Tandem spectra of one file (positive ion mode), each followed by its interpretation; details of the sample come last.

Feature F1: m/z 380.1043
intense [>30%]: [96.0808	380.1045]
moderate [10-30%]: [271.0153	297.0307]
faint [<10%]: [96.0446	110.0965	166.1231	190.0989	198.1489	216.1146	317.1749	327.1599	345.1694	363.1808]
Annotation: Small ions: 166.1231 C10H16NO+, 96.0808 C6H10N+. Candidate ion formulas, none certain: C14H23ClN3O5S+, score 0.10. It comes off at 6.9 min.

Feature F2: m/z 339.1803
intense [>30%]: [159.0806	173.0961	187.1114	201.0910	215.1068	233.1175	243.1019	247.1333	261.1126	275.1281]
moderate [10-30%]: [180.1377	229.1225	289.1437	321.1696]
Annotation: C18H27O6+; most likely C18H26O6 as [M+H]+. No structure assigned. It comes off at 7.0 min.
Peak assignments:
- 159.0806 = C11H11O+
- 173.0961 = C12H13O+
- 187.1114 = C13H15O+
- 229.1225 = C15H17O2+
- 233.1175 = C14H17O3+
- 243.1019 = C15H15O3+
- 247.1333 = C15H19O3+
- 261.1126 = C15H17O4+
- 275.1281 = C16H19O4+
- 289.1437 = C17H21O4+
- 321.1696 = C18H25O5+

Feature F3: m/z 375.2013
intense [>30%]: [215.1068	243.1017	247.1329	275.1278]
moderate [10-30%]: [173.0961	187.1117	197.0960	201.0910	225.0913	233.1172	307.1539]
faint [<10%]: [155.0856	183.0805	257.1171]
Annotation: C18H31O8+; most likely C18H30O8 as [M+H]+. No structure assigned. It comes off at 7.0 min.
Peak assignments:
- 155.0856 = C12H11+
- 173.0961 = C12H13O+
- 183.0805 = C13H11O+
- 187.1117 = C13H15O+
- 197.0960 = C14H13O+
- 201.0910 = C13H13O2+
- 243.1017 = C15H15O3+
- 247.1329 = C15H19O3+
- 257.1171 = C16H17O3+
- 275.1278 = C16H19O4+
- 307.1539 = C17H23O5+

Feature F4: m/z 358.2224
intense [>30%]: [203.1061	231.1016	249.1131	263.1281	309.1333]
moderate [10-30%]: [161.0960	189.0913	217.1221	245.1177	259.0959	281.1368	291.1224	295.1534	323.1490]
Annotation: C18H32NO6+; most likely C18H28O6 as [M+NH4]+. No structure assigned. It comes off at 7.1 min.

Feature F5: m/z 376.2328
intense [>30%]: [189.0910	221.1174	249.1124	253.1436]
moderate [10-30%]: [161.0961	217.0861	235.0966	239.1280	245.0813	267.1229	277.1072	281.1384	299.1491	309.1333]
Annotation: Reads as calcium adduct ion (CaC13H37N4O4Na+). It comes off at 7.1 min.

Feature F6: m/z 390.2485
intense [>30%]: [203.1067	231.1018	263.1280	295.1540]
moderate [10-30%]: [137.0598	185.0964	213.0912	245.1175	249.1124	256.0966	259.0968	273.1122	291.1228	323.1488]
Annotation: Small ions: 137.0598 C8H9O2+. Candidate ion formulas, none certain: C19H36NO7+, score 0.11. It comes off at 7.4 min.

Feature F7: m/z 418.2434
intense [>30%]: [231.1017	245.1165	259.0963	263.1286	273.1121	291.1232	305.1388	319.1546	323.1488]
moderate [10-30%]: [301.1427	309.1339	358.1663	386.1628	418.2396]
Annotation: Reads as calcium adduct ion (CaC15H39N4O5Na+). It comes off at 7.4 min.

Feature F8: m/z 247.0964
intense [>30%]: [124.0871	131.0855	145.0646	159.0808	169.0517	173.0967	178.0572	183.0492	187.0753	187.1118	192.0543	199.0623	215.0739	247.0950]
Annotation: Losses from the precursor: C2H4O2 to 187.0753, C2H2O3 to 173.0967. Small ions: 131.0855 C10H11+, 124.0871 C6H10N3+. It comes off at 7.5 min.

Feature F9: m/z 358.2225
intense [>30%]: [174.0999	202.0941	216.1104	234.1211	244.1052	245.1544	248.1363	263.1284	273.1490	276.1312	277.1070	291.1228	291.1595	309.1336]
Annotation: C18H32NO6+; most likely C18H28O6 as [M+NH4]+. No structure assigned. Much of the strong signal is not assigned to this ion. It comes off at 7.6 min.

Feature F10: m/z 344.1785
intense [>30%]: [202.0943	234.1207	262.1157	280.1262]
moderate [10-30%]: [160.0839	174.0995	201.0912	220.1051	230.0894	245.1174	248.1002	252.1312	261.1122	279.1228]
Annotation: Best ion formula, uncertain: C17H27O7+. The selected precursor is its M+1 isotope peak. It comes off at 7.7 min.

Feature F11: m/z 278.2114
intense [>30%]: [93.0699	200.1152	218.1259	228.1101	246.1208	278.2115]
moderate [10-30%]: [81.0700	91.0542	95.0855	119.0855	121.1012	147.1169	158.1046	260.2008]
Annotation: Composition C17H28NO2+; not identified further. It comes off at 7.9 min.

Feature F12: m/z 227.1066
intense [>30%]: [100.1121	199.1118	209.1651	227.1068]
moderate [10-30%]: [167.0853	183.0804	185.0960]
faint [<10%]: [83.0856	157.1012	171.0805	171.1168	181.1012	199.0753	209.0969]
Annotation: Composition C15H15O2+; not identified further. It comes off at 8.0 min.

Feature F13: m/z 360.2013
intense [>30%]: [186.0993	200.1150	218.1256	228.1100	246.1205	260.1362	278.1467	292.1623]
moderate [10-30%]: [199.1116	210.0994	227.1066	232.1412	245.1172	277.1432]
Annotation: Composition C17H30NO7+; not identified further. A better scan would help confirm this. Much of the strong signal is not assigned to this ion. It comes off at 8.0 min.

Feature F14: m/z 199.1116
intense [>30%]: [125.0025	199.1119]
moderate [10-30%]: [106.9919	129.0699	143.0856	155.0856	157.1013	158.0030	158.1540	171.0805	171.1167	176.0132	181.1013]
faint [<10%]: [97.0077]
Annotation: Composition C14H15O+; not identified further. It comes off at 8.0 min.

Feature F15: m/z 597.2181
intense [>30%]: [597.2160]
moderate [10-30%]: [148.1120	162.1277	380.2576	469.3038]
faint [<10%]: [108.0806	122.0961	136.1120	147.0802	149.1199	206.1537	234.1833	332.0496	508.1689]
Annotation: Small ions: 162.1277 C11H16N+, 148.1120 C10H14N+, 136.1120 C9H14N+, 122.0961 C8H12N+, 108.0806 C7H10N+. It comes off at 8.1 min.

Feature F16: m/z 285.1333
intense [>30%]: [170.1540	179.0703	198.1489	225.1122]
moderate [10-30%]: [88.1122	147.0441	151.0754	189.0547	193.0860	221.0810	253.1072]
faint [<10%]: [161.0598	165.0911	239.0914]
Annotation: C14H21O6+; most likely C14H20O6 as [M+H]+. No structure assigned. It comes off at 8.1 min.

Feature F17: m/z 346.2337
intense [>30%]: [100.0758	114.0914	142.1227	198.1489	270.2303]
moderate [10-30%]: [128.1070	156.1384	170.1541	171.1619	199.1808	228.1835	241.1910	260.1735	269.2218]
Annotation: C16H32N3O5+; most likely C16H31N3O5 as [M+H]+. No structure assigned. It comes off at 8.1 min.
Peak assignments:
- 100.0758 = C5H10NO+
- 114.0914 = C6H12NO+
- 128.1070 = C7H14NO+
- 142.1227 = C8H16NO+
- 156.1384 = C9H18NO+
- 170.1541 = C10H20NO+
- 198.1489 = C11H20NO2+
- 199.1808 = C11H23N2O+
- 241.1910 = C13H25N2O2+
- 269.2218 = C15H29N2O2+

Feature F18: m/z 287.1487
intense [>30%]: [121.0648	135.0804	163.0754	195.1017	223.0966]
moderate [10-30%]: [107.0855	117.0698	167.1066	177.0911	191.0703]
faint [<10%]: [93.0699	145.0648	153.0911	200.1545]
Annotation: C14H23O6+; most likely C14H22O6 as [M+H]+. No structure assigned. It comes off at 8.2 min.
Peak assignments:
- 93.0699 = C7H9+
- 107.0855 = C8H11+
- 117.0698 = C9H9+
- 121.0648 = C8H9O+
- 135.0804 = C9H11O+
- 145.0648 = C10H9O+
- 153.0911 = C9H13O2+
- 167.1066 = C10H15O2+
- 177.0911 = C11H13O2+
- 191.0703 = C11H11O3+
- 195.1017 = C11H15O3+
- 223.0966 = C12H15O4+

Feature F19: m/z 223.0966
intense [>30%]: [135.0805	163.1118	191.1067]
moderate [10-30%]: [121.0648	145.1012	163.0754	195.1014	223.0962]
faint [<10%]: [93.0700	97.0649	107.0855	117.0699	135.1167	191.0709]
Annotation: Composition C12H15O4+; not identified further. It comes off at 8.2 min.
Peak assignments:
- 93.0700 = C7H9+
- 97.0649 = C6H9O+
- 107.0855 = C8H11+
- 117.0699 = C9H9+
- 121.0648 = C8H9O+
- 135.0805 = C9H11O+
- 135.1167 = C10H15+
- 145.1012 = C11H13+
- 163.0754 = C10H11O2+
- 191.0709 = C11H11O3+
- 195.1014 = C11H15O3+
- 223.0962 = C12H15O4+ (precursor)

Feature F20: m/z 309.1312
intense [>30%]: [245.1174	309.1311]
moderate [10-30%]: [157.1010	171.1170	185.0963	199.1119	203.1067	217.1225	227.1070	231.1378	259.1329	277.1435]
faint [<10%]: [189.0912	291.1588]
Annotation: Composition C14H22NaO6+; not identified further. Another ion of the same compound would help confirm this. It comes off at 8.2 min.

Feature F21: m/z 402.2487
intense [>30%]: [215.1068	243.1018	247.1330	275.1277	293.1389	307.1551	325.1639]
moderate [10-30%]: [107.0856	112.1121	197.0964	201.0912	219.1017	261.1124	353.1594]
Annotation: Best ion formula, uncertain: C20H36NO7+. It comes off at 8.3 min.

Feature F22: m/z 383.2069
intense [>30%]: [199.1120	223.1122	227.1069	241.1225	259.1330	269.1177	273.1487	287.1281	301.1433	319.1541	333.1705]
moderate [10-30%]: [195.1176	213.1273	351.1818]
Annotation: Best ion formula, uncertain: C20H31O7+. It comes off at 8.5 min.
Peak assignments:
- 195.1176 = C15H15+
- 199.1120 = C14H15O+
- 269.1177 = C17H17O3+
- 273.1487 = C17H21O3+
- 287.1281 = C17H19O4+
- 301.1433 = C18H21O4+
- 319.1541 = C18H23O5+
- 333.1705 = C19H25O5+

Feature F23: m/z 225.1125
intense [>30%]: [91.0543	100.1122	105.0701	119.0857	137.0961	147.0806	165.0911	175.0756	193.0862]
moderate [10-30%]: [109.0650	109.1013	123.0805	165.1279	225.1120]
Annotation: C12H17O4+; most likely C12H16O4 as [M+H]+. No structure assigned. It comes off at 8.5 min.
Peak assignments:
- 91.0543 = C7H7+
- 105.0701 = C8H9+
- 109.0650 = C7H9O+
- 109.1013 = C8H13+
- 119.0857 = C9H11+
- 123.0805 = C8H11O+
- 137.0961 = C9H13O+
- 147.0806 = C10H11O+
- 165.0911 = C10H13O2+
- 175.0756 = C11H11O2+
- 193.0862 = C11H13O3+
- 225.1120 = C12H17O4+ (precursor)

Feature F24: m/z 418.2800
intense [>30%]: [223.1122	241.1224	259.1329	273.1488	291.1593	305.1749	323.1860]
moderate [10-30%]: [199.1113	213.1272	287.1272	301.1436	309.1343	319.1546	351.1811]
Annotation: Candidate ion formulas, none certain: C21H40NO7+, score 0.14. It comes off at 8.6 min.

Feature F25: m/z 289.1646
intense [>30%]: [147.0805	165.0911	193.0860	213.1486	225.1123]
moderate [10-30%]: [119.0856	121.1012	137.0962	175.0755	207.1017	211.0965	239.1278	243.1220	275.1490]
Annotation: Tentatively trimethyl octane-1,1,8-tricarboxylate, COC(=O)CCCCCCCC(C(=O)OC)C(=O)OC or a related isomer (C14H24O6, [M+H]+). Class: Fatty Acyls. It comes off at 8.6 min.
Possible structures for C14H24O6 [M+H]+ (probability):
- trimethyl octane-1,1,8-tricarboxylate, COC(=O)CCCCCCCC(C(=O)OC)C(=O)OC: 13%
- none of these: 87%
Peak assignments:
- 119.0856 = C9H11+
- 121.1012 = C9H13+
- 137.0962 = C9H13O+
- 147.0805 = C10H11O+
- 175.0755 = C11H11O2+
- 193.0860 = C11H13O3+
- 207.1017 = C12H15O3+
- 211.0965 = C11H15O4+
- 213.1486 = C12H21O3+
- 225.1123 = C12H17O4+
- 239.1278 = C13H19O4+
- 243.1220 = C12H19O5+
- 275.1490 = C13H23O6+

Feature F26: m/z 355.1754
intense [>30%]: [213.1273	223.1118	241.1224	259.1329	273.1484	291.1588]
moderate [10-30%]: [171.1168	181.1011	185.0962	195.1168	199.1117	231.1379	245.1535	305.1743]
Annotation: C18H27O7+; most likely C18H26O7 as [M+H]+. No structure assigned. It comes off at 8.6 min.
Peak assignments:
- 171.1168 = C13H15+
- 181.1011 = C14H13+
- 185.0962 = C13H13O+
- 195.1168 = C15H15+
- 213.1273 = C15H17O+
- 223.1118 = C16H15O+
- 231.1379 = C15H19O2+
- 241.1224 = C16H17O2+
- 245.1535 = C16H21O2+
- 259.1329 = C16H19O3+
- 273.1484 = C17H21O3+
- 291.1588 = C17H23O4+

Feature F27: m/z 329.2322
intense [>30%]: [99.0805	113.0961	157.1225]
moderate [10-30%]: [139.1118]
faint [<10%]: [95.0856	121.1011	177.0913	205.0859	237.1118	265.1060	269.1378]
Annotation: Best ion formula, uncertain: C18H33O5+. It comes off at 8.6 min.
Peak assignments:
- 95.0856 = C7H11+
- 99.0805 = C6H11O+
- 113.0961 = C7H13O+
- 121.1011 = C9H13+
- 139.1118 = C9H15O+
- 157.1225 = C9H17O2+
- 177.0913 = C11H13O2+

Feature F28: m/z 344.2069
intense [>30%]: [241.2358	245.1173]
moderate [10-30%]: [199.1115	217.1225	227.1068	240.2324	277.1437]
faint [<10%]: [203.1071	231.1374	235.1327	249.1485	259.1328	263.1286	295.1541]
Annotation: Composition C17H30NO6+; not identified further. A better scan would help confirm this. It comes off at 8.6 min.
Peak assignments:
- 199.1115 = C14H15O+
- 217.1225 = C14H17O2+
- 227.1068 = C15H15O2+
- 231.1374 = C15H19O2+
- 235.1327 = C14H19O3+
- 245.1173 = C15H17O3+
- 249.1485 = C15H21O3+
- 259.1328 = C16H19O3+
- 263.1286 = C15H19O4+
- 277.1437 = C16H21O4+
- 295.1541 = C16H23O5+

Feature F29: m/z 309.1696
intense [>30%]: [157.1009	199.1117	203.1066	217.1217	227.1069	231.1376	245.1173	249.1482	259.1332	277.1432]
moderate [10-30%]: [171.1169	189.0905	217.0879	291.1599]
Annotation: C17H25O5+; most likely C17H24O5 as [M+H]+. No structure assigned. It comes off at 8.6 min.
Peak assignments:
- 157.1009 = C12H13+
- 171.1169 = C13H15+
- 189.0905 = C12H13O2+
- 199.1117 = C14H15O+
- 203.1066 = C13H15O2+
- 217.1217 = C14H17O2+
- 227.1069 = C15H15O2+
- 231.1376 = C15H19O2+
- 245.1173 = C15H17O3+
- 249.1482 = C15H21O3+
- 259.1332 = C16H19O3+
- 277.1432 = C16H21O4+
- 291.1599 = C17H23O4+

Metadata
Source given for the study: environmental samples
Instrument: Q Exactive
Method: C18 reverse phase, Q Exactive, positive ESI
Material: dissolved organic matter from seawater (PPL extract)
Extract: solid phase extraction (PPL), methanol
Study: Lab ETNP 2017 and 2018
Repository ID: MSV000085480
